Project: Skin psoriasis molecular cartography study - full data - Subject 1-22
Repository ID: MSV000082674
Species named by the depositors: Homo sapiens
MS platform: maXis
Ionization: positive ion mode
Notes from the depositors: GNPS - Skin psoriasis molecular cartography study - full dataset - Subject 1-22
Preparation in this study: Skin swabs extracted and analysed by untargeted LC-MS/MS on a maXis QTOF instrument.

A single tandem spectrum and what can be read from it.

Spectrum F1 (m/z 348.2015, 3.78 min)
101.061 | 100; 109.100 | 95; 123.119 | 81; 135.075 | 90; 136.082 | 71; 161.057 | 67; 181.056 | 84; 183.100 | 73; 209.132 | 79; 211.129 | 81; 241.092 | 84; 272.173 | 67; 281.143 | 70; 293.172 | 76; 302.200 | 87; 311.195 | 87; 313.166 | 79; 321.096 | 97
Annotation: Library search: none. Formula: undetermined. Neutral losses: H2O + NH3 to 313.166. By mass alone: 101.061 C5H9O2+.
